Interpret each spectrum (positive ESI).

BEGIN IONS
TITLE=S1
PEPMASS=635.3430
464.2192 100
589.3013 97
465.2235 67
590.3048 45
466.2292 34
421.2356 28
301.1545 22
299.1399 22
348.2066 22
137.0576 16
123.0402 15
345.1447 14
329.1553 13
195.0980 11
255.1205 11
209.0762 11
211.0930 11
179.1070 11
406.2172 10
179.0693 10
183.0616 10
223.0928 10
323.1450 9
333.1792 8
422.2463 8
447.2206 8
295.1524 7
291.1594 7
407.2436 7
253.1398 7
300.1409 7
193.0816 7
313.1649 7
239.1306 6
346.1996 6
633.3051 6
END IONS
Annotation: No formula scored well. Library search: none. Elutes at 5.8 min.

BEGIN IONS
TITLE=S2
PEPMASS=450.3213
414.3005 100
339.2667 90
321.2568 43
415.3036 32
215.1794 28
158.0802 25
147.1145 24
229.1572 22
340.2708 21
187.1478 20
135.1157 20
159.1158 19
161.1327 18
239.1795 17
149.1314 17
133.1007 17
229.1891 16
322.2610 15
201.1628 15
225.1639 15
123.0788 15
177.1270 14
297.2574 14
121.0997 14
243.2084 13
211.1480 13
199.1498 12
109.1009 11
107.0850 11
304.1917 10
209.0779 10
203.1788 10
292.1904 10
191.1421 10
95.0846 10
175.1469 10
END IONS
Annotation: Composition C26H44NO5+; not identified further. This scan alone may not settle the call. Elutes at 5.9 min.

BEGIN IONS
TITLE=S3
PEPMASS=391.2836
355.2621 100
327.2682 73
309.2571 70
215.1783 59 C16H23+ loss of C8H16O4
161.1314 51 C12H17+
337.2527 49
147.1159 42 C11H15+
201.1626 39 C15H21+ loss of C9H18O4
199.1478 34
133.0998 33 C10H13+
145.0997 28 C11H13+
159.1158 27 C12H15+
373.2731 26
213.1635 24
319.2414 23
121.1004 22
119.0845 21 C9H11+
135.1157 20 C10H15+
356.2655 20
107.0850 20 C8H11+
328.2693 19
149.1306 18 C11H17+
310.2599 17
173.1317 16 C13H17+
187.1461 16 C14H19+
245.1509 15 C16H21O2+ loss of C8H18O2
175.1468 15 C13H19+
227.1791 14
105.0686 14 C8H9+
109.0994 14 C8H13+
259.1675 13 C17H23O2+ loss of C7H16O2
247.1690 12
338.2550 12
131.0838 12 C10H11+
255.1738 11
229.1578 11
END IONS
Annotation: Composition C24H39O4+; not identified further. Likely class: Steroids and steroid derivatives. (p = 1.00). Elutes at 5.9 min.

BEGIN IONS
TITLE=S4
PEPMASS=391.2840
355.2623 100
309.2573 89
327.2675 79
161.1311 74 C12H17+
147.1154 71 C11H15+
215.1787 71
337.2517 55
201.1629 48 C15H21+ loss of C9H18O4
199.1476 47
213.1629 43 C16H21+ loss of C8H18O4
145.1003 43 C11H13+
133.1001 37 C10H13+
159.1160 31 C12H15+
107.0842 30 C8H11+
187.1468 25 C14H19+
119.0847 25 C9H11+
173.1315 24 C13H17+
185.1315 23 C14H17+
356.2655 23
121.0999 23
135.1157 23 C10H15+
105.0691 22 C8H9+
373.2734 22
149.1308 22 C11H17+
310.2599 21
319.2423 21
328.2712 20
109.0997 19 C8H13+
175.1466 19 C13H19+
227.1783 19 C17H23+ loss of C7H16O4
157.1001 16 C12H13+
211.1475 16
163.1472 15 C12H19+
245.1537 15
95.0845 14 C7H11+
229.1573 14 C16H21O+ loss of C8H18O3
END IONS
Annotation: Composition C24H39O4+; not identified further. Likely class: Steroids and steroid derivatives. (p = 1.00). Elutes at 6.0 min.

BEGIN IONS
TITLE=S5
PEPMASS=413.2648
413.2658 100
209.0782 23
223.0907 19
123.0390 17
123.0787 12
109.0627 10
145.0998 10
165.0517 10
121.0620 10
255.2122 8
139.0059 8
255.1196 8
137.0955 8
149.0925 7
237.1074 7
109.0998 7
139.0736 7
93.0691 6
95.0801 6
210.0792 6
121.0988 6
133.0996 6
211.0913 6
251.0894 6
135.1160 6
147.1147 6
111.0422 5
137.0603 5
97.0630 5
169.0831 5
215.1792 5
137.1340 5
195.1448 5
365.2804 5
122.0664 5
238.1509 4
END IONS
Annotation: Fragments with one fitting formula: 145.0998 C11H13+, 137.0955 C9H13O+, 135.1160 C10H15+, 133.0996 C10H13+, 109.0998 C8H13+, 93.0691 C7H9+. No formula scored well. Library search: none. Elutes at 6.0 min.

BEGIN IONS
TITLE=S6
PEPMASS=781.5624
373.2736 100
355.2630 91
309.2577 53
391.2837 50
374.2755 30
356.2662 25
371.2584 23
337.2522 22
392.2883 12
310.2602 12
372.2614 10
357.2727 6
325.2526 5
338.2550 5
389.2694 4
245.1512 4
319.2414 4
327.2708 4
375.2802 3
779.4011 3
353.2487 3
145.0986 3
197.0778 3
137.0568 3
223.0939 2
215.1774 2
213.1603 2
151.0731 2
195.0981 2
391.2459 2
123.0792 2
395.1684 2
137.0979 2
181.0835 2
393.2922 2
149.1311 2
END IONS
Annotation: Ion formula probably C48H77O8+. This scan alone may not settle the call. Elutes at 6.2 min.

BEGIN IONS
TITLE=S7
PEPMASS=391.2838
309.2568 100
145.1000 70 C11H13+
147.1153 63 C11H15+
355.2629 47
199.1465 39 C15H19+ loss of C9H20O4
325.2516 37
213.1629 27 C16H21+ loss of C8H18O4
159.1159 27 C12H15+
149.1313 26 C11H17+
215.1777 20 C16H23+ loss of C8H16O4
337.2513 19
201.1625 18 C15H21+ loss of C9H18O4
310.2609 18
107.0840 18 C8H11+
185.1315 16 C14H17+
307.2405 15 C23H31+ loss of CH8O4
105.0686 15 C8H9+
161.1314 15 C12H17+
133.0993 14 C10H13+
326.2548 13
119.0841 13 C9H11+
197.1312 12 C15H17+ loss of C9H22O4
157.0999 12 C12H13+
227.1794 12
211.1480 12
173.1314 12 C13H17+
353.2475 11
121.1002 11
356.2654 10
245.1536 10
171.1167 10
187.1474 10 C14H19+
319.2417 10
95.0848 10 C7H11+
109.1010 8 C8H13+
131.0852 8 C10H11+
END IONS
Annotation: Tentatively 12-Ketolithocholic acid, CC(CCC(=O)O)C1CCC2C3CCC4CC(O)CCC4(C)C3CC(=O)C12C (C24H38O4, [M+H]+). Likely class: Steroids and steroid derivatives. (p = 0.55). Elutes at 6.2 min.
Candidates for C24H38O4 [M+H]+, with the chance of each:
- 12-Ketolithocholic acid, CC(CCC(=O)O)C1CCC2C3CCC4CC(O)CCC4(C)C3CC(=O)C12C (55%)
- CC(CC(O)C(=O)O)C1CCC2C3CCC4CCCCC4(C)C3CC(=O)C12C (5%)
- 7beta-Hydroxy-12-oxo-5beta-cholan-24-oic Acid, CC(CCC(=O)O)C1CCC2C3C(O)CC4CCCCC4(C)C3CC(=O)C12C (4%)
- something else (36%)

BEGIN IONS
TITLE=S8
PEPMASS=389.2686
325.2523 100
147.1158 94 C11H15+
145.1010 42
353.2502 34
213.1634 34
335.2346 33 C24H31O+ loss of 3 H2O
307.2398 29 C23H31+ loss of CH6O4
199.1472 25 C15H19+ loss of C9H18O4
159.1147 24 C12H15+
157.0998 23 C12H13+
161.1317 22 C12H17+
107.0855 22 C8H11+
197.1316 22 C15H17+ loss of C9H20O4
133.0997 21 C10H13+
119.0846 21 C9H11+
371.2589 20
326.2578 18
123.0794 18
173.1304 18 C13H17+
309.2562 18 C23H33+ loss of CH4O4
215.1770 17 C16H23+ loss of C8H14O4
211.1491 17
109.0980 14
185.1309 14 C14H17+
201.1614 12 C15H21+ loss of C9H16O4
229.1569 12 C16H21O+ loss of C8H16O3
171.1165 11
131.0828 10
148.1167 10
231.1736 9
187.1471 9 C14H19+
143.0853 9
295.2049 9
355.2601 9
225.1645 9
243.1382 9
END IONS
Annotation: Composition C24H37O4+; not identified further. Likely class: Steroids and steroid derivatives. (p = 1.00). Elutes at 6.3 min.

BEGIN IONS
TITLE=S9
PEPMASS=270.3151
270.3145 100 C18H40N+ (precursor)
186.2207 35 C12H28N+ loss of C6H12
184.2046 5 C12H26N+ loss of C6H14
187.2240 5
102.1279 4
121.0990 3
119.0849 3
97.0623 2
123.0788 2
109.0631 1
93.0697 1
109.0995 1
211.0895 1
123.0390 1
149.0939 1
188.2259 1
107.0821 1
95.0842 1
111.0797 1
173.1360 1
END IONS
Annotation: Composition C18H40N+; not identified further. This scan alone may not settle the call. (p = 0.97). Elutes at 6.7 min.

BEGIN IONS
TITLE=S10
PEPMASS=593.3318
301.1538 100 C20H19N3+•
180.1007 35 C10H14NO2+
302.1562 15
123.0788 12
181.0827 12
123.0409 10
237.1093 8
137.0571 7
97.0639 7 C6H9O+
329.1577 6 C17H21N4O3+
197.0770 6
293.1313 6
195.0980 6
181.1179 6
269.1304 5 C21H17+
295.1119 5
113.0593 5 C6H9O2+
251.1173 5
295.1499 5
311.1470 4
193.0854 4
253.1031 4
341.1580 4 C18H21N4O3+
139.0751 4 C8H11O2+
253.1399 4
209.0785 4
363.1792 4 C21H23N4O2+
309.1683 4
591.3038 4
323.1438 4
325.1618 4
179.1066 3
139.1121 3
255.1220 3
307.0490 3
277.1447 3
END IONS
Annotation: Ion C33H45N4O6+, likely [M+H]+ of C33H44N4O6; structure open. Likely class: Tetrapyrroles and derivatives. (p = 0.82). Elutes at 7.2 min.
Candidates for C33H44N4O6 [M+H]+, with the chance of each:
- Urobilinogen, CCC1=C(C)C(Cc2[nH]c(Cc3[nH]c(CC4NC(=O)C(C)=C4CC)c(C)c3CCC(=O)O)c(CCC(=O)O)c2C)NC1=O (28%)
- CCC1=C(C)C(Cc2[nH]c(Cc3[nH]c(CC4NC(=O)C(C)C4CC)c(C)c3CCC(=O)O)c(CCC(=O)O)c2C)=NC1=O (4%)
- CCC1=C(C)C(Cc2[nH]c(Cc3[nH]c(C=C4NC(=O)C(C)C4CC)c(C)c3CCC(O)O)c(CCC(=O)O)c2C)=NC1=O (4%)
- CCC1=C(C)C(Cc2[nH]c(Cc3[nH]c(C=C4NC(O)C(C)C4CC)c(C)c3CCC(=O)O)c(CCC(=O)O)c2C)=NC1=O (3%)
- C=CC1=C(C)C(Cc2[nH]c(CC3=C(CCC(=O)O)C(C)C(=CC4NC(=O)C(C)C4CC)N3)c(CCC(=O)O)c2C)NC1=O (3%)
- something else (58%)

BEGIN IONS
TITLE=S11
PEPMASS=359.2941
135.1154 100 C10H15+
149.1317 99 C11H17+
95.0846 81 C7H11+
121.1003 75
109.1000 69 C8H13+
107.0842 63 C8H11+
163.1465 50 C12H19+ loss of C12H20O2
133.0995 38 C10H13+
81.0676 30
93.0678 28
189.1647 28
359.2946 27 C24H39O2+ (precursor)
147.1167 26
161.1308 25 C12H17+ loss of C12H22O2
195.1374 23
181.1207 22 C11H17O2+ loss of C13H22
123.1154 20 C9H15+
177.1264 20 C12H17O+ loss of C12H22O
119.0842 18 C9H11+
159.1161 17 C12H15+
105.0691 17 C8H9+
249.1845 16
203.1776 15 C15H23+ loss of C9H16O2
137.0949 14 C9H13O+
177.1626 14 C13H21+ loss of C11H18O2
151.1108 14 C10H15O+
263.2004 14
163.1108 14 C11H15O+ loss of C13H24O
83.0845 14 C6H11+
123.0785 13
209.1527 13 C13H21O2+ loss of C11H18
136.1181 12
323.2733 12
137.1308 11 C10H17+
187.1456 11 C14H19+ loss of C10H20O2
150.1350 11
END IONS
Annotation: Tentatively Lithocholic acid, CC(CCC(=O)O)C1CCC2C3CCC4CC(O)CCC4(C)C3CCC12C (C24H40O3, [M+H-H2O]+). Likely class: Steroids and steroid derivatives. (p = 0.60). Elutes at 7.3 min.
Candidates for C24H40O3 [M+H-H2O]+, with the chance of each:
- Lithocholic acid, CC(CCC(=O)O)C1CCC2C3CCC4CC(O)CCC4(C)C3CCC12C (60%)
- CC(CCC(=O)O)C1CCC2C3CCC4CCCC(O)C4(C)C3CCC12C (4%)
- 7alpha-Hydroxy-5beta-cholan-24-oic Acid, CC(CCC(=O)O)C1CCC2C3C(O)CC4CCCCC4(C)C3CCC12C (3%)
- something else (33%)

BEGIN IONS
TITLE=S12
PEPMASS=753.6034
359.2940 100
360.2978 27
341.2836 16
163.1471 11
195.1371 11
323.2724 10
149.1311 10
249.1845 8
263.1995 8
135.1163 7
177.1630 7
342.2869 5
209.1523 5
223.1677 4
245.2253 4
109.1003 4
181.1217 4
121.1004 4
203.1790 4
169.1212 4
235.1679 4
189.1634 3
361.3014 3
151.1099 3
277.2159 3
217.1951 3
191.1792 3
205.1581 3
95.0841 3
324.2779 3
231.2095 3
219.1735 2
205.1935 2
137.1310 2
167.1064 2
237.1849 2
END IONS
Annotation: Composition C48H81O6+; not identified further. Elutes at 7.4 min.

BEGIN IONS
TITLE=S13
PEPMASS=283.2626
107.0846 100 C8H11+ loss of C10H24O2
93.0683 98 C7H9+ loss of C11H26O2
121.1002 89
135.1159 79 C10H15+ loss of C8H20O2
95.0845 77 C7H11+ loss of C11H24O2
149.1322 67 C11H17+ loss of C7H18O2
97.0636 55 C6H9O+ loss of C12H26O
83.0851 54 C6H11+
97.0997 52 C7H13+ loss of C11H22O2
109.1001 44 C8H13+ loss of C10H22O2
153.1253 44 C10H17O+ loss of C8H18O
81.0687 42 C6H9+
69.0687 41 C5H9+
123.0791 39
79.0533 37 C6H7+
111.0799 35 C7H11O+ loss of C11H24O
247.2403 26 C18H31+ loss of 2 H2O
125.0951 26 C8H13O+ loss of C10H22O
167.1419 21 C11H19O+ loss of C7H16O
91.0544 21 C7H7+ loss of C11H28O2
191.1804 20
139.1100 20 C9H15O+ loss of C9H20O
177.1614 17
123.1155 17 C9H15+ loss of C9H20O2
111.1160 16 C8H15+ loss of C10H20O2
137.1314 16 C10H17+ loss of C8H18O2
209.0764 15
83.0502 14
163.1460 14
122.1035 14
195.1732 14 C13H23O+ loss of C5H12O
136.1174 13
85.1000 12 C6H13+ loss of C12H22O2
133.0995 12 C10H13+ loss of C8H22O2
265.2511 12 C18H33O+ loss of H2O
205.1992 12
END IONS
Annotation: Ion C18H35O2+, likely [M+H]+ of C18H34O2; structure open. (p = 0.85). Elutes at 7.6 min.

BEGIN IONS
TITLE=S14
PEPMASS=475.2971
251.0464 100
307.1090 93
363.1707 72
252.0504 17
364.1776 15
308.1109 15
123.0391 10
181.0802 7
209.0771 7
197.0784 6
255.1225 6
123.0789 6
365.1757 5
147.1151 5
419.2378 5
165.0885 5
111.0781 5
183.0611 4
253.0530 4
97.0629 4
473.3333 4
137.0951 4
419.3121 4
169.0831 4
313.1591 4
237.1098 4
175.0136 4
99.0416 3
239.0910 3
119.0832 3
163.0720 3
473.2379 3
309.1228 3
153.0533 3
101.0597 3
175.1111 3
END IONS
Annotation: Ion formula probably C28H44O4P+. This scan alone may not settle the call. Elutes at 8.3 min.

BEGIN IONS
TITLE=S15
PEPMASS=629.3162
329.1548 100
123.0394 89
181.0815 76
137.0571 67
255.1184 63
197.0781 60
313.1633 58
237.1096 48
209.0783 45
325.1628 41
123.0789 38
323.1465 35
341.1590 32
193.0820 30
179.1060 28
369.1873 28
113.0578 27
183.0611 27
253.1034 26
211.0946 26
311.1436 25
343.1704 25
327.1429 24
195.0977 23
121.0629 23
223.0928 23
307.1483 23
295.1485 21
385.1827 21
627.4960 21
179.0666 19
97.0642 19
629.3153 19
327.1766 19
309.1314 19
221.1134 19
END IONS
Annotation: Fragments with one fitting formula: 97.0642 C6H9O+. No formula scored well. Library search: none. Elutes at 9.5 min.

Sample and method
Study organism: Homo sapiens
Mass spectrometer: maXis
Method: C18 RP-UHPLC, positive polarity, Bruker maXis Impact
Extract: ethanol
Title: CIAO C18-LC-MS/MS Positive Polarity
